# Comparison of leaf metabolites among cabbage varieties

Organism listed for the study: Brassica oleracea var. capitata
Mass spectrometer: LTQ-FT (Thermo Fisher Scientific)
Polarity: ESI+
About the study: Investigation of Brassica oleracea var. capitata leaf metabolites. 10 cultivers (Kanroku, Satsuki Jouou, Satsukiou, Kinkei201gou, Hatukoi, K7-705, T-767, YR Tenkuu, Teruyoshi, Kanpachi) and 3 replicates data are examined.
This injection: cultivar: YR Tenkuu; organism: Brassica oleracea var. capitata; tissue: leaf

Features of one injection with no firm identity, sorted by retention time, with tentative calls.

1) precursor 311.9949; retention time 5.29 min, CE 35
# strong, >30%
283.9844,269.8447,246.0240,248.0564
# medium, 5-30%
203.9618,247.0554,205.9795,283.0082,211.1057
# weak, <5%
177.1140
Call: Reads as inorganic or metal-containing ion. A better scan would help confirm this. Estimated probability 0.78.

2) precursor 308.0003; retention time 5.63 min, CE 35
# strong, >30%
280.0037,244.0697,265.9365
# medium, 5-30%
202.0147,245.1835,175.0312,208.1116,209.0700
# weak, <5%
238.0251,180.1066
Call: Reads as inorganic or metal-containing ion. A better scan would help confirm this. Estimated probability 0.78.

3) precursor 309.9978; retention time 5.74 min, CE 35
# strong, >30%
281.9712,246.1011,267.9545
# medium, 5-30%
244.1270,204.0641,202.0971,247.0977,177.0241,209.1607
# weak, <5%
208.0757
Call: Reads as inorganic or metal-containing ion. A better scan would help confirm this. Estimated probability 0.78.

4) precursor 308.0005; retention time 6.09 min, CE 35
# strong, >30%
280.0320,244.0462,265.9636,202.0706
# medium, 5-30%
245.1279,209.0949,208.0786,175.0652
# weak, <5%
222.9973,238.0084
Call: Reads as inorganic or metal-containing ion. A better scan would help confirm this. Estimated probability 0.78.

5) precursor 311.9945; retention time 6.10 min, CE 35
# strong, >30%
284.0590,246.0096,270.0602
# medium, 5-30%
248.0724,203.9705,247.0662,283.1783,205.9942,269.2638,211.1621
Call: Reads as inorganic or metal-containing ion. A better scan would help confirm this. Estimated probability 0.78.

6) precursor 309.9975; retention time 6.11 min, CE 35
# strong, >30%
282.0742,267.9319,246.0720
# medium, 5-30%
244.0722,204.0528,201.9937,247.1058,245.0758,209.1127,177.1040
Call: Reads as inorganic or metal-containing ion. A better scan would help confirm this. Estimated probability 0.78.

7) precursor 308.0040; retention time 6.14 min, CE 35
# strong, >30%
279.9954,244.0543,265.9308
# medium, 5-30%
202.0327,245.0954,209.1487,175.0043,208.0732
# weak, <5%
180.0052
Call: Reads as inorganic or metal-containing ion. A better scan would help confirm this. Estimated probability 0.78.

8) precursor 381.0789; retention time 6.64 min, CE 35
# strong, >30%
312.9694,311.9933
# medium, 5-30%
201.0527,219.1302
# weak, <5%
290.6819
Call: Reads as inorganic or metal-containing ion. A better scan would help confirm this. Estimated probability 0.78.
